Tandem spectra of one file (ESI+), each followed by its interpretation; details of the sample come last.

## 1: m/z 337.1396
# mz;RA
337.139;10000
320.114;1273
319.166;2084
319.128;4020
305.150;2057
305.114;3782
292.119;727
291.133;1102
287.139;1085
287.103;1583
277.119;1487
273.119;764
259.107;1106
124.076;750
Ion formula probably C16H21N2O6+. RT 3.5 min.
Peak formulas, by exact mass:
  337.139 C16H21N2O6+ (precursor)
  320.114 C16H18NO6+ (NH3 lost)
  305.114 C15H17N2O5+ (CH4O lost)
  292.119 C15H18NO5+ (CH3NO lost)
  287.103 C15H15N2O4+ (CH6O2 lost)
  277.119 C14H17N2O4+ (C2H4O2 lost)
  124.076 C7H10NO+

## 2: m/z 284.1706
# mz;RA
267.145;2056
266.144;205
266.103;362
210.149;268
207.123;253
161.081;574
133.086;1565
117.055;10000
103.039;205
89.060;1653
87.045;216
Tentatively COC(=O)COCCOCCOCCOCCO (C11H22O7, [M+NH4]+). Class: Carboxylic acids and derivatives. RT 3.2 min.
Peak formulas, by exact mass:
  267.145 C11H23O7+ (NH3 lost)
  133.086 C6H13O3+ (C5H13NO4 lost)
  117.055 C5H9O3+ (C6H17NO4 lost)
  89.060 C4H9O2+ (C7H17NO5 lost)
Structure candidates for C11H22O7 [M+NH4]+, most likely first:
  COC(=O)COCCOCCOCCOCCO, p=0.69
  none of these, p=0.31

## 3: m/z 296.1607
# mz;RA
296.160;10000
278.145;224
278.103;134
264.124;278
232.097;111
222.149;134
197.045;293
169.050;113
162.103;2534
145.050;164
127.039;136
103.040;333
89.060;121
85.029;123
Tentative formulas, best first: C14H22N3O4+, score 0.57. If right, neutral C14H21N3O4, [M+H]+. Assuming C14H22N3O4+: fragments: 232.097 C13H14NO3+, 222.149 C13H20NO2+, 169.050 C8H9O4+, 162.103 C9H12N3+, 145.050 C6H9O4+, 127.039 C6H7O3+, 103.040 C4H7O3+, 85.029 C4H5O2+. RT 3.6 min.

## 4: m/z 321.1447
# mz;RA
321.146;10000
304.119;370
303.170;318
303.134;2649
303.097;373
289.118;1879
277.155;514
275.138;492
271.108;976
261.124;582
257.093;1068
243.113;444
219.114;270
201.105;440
Composition C16H21N2O5+; not identified further. RT 3.3 min.

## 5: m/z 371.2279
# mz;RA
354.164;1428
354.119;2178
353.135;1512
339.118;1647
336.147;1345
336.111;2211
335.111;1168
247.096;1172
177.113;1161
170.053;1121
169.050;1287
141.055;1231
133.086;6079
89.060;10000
Tentatively Octaethylene glycol, OCCOCCOCCOCCOCCOCCOCCOCCO (C16H34O9, [M+H]+). RT 3.6 min.
Peak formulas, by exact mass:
  177.113 C8H17O4+ (C8H18O5 lost)
  169.050 C8H9O4+
  141.055 C7H9O3+
  133.086 C6H13O3+
  89.060 C4H9O2+
Structure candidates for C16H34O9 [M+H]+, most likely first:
  Octaethylene glycol, OCCOCCOCCOCCOCCOCCOCCOCCO, p=0.61
  none of these, p=0.39

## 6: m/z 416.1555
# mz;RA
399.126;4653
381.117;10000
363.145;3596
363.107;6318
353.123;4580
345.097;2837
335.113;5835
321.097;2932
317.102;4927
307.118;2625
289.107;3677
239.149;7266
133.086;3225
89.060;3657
Likely formula C18H22O10 ([M+NH4]+, ion C18H26NO10+). RT 3.2 min.
Peak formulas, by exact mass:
  335.113 C17H19O7+ (CH7NO3 lost)
  321.097 C16H17O7+ (C2H9NO3 lost)
  317.102 C17H17O6+ (CH9NO4 lost)
  307.118 C16H19O6+ (C2H7NO4 lost)
  289.107 C16H17O5+ (C2H9NO5 lost)
  133.086 C6H13O3+
  89.060 C4H9O2+

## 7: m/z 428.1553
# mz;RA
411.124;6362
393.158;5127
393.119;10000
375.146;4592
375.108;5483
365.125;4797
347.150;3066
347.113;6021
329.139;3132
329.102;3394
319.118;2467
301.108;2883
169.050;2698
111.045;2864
Likely formula C19H22O10 ([M+NH4]+, ion C19H26NO10+). RT 3.6 min.
Peak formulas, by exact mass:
  393.119 C19H21O9+ (H2O + NH3 lost)
  375.108 C19H19O8+ (2 H2O + NH3 lost)
  365.125 C18H21O8+ (CH5NO2 lost)
  347.113 C18H19O7+ (CH7NO3 lost)
  329.102 C18H17O6+ (CH9NO4 lost)
  319.118 C17H19O6+ (C2H7NO4 lost)
  301.108 C17H17O5+ (C2H9NO5 lost)
  169.050 C8H9O4+
  111.045 C6H7O2+

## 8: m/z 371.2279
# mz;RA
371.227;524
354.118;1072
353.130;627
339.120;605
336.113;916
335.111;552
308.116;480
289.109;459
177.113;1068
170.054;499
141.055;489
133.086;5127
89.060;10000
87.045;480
Tentatively Octaethylene glycol, OCCOCCOCCOCCOCCOCCOCCOCCO (C16H34O9, [M+H]+). RT 3.5 min.
Peak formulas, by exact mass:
  371.227 C16H35O9+ (precursor)
  177.113 C8H17O4+ (C8H18O5 lost)
  141.055 C7H9O3+
  133.086 C6H13O3+
  89.060 C4H9O2+
  87.045 C4H7O2+
Structure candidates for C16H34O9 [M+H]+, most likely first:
  Octaethylene glycol, OCCOCCOCCOCCOCCOCCOCCOCCO, p=0.64
  none of these, p=0.36

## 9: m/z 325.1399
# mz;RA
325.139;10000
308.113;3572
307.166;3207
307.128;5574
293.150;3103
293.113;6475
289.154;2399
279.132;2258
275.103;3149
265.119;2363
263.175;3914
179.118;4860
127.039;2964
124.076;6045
Composition C15H21N2O6+; not identified further. A better scan would help confirm this. RT 3.5 min.
Peak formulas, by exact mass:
  325.139 C15H21N2O6+ (precursor)
  308.113 C15H18NO6+ (NH3 lost)
  293.113 C14H17N2O5+ (CH4O lost)
  275.103 C14H15N2O4+ (CH6O2 lost)
  265.119 C13H17N2O4+ (C2H4O2 lost)
  179.118 C10H15N2O+ (C5H6O5 lost)
  127.039 C6H7O3+ (C9H14N2O3 lost)
  124.076 C7H10NO+

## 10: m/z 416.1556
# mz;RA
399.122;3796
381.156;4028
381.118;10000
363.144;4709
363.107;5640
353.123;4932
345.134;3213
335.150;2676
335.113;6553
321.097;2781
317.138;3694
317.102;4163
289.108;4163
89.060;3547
Likely formula C18H22O10 ([M+NH4]+, ion C18H26NO10+). RT 3.7 min.

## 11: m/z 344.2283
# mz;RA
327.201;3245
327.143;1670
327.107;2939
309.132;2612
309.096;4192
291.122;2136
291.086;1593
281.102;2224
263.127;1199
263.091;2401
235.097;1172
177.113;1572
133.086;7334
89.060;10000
[M+NH4]+ of C14H30O8; probably heptaethylene glycol, OCCOCCOCCOCCOCCOCCOCCO or a near isomer. RT 3.4 min.

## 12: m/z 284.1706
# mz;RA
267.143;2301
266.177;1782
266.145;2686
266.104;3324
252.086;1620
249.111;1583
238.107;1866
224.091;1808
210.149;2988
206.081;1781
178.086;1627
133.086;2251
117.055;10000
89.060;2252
Likely formula C11H22O7 ([M+NH4]+, ion C11H26NO7+). RT 3.4 min.

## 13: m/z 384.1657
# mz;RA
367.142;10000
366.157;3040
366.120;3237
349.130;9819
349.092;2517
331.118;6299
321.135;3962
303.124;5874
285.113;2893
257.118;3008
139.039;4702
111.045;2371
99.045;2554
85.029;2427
Losses from the precursor: H2O to 366.157, H2O + NH3 to 349.130. Small ions: 139.039 C7H7O3+, 111.045 C6H7O2+, 99.045 C5H7O2+, 85.029 C4H5O2+. RT 3.6 min.

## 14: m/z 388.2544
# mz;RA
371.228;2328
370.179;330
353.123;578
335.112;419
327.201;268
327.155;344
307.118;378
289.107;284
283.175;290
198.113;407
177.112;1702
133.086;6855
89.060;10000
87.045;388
Likely Octaethylene glycol, OCCOCCOCCOCCOCCOCCOCCOCCO (C16H34O9, [M+NH4]+). Class: Organooxygen compounds. RT 3.3 min.
Peak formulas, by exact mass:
  371.228 C16H35O9+ (NH3 lost)
  198.113 C10H16NO3+ (C6H22O6 lost)
  177.112 C8H17O4+ (piece *CCOCCOCCOCCO)
  133.086 C6H13O3+ (piece *CCOCCOCCO)
  89.060 C4H9O2+ (piece *CCOCCO)
Structure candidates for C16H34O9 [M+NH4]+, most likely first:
  Octaethylene glycol, OCCOCCOCCOCCOCCOCCOCCOCCO, p=0.88
  none of these, p=0.12

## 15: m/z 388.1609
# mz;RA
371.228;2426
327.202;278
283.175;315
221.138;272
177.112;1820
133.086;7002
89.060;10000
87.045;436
Likely formula C17H22O9 ([M+NH4]+, ion C17H26NO9+). RT 3.5 min.
Peak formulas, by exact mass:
  177.112 C8H17O4+
  133.086 C6H13O3+
  89.060 C4H9O2+
  87.045 C4H7O2+

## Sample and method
Source given for the study: environmental samples
MS platform: Q Exactive
Material: seawater dissolved organic matter
Setting: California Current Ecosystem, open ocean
Extract: solid-phase extraction, PPL cartridge
Title: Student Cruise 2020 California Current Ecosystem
Keywords: DOM, Ocean, CCE
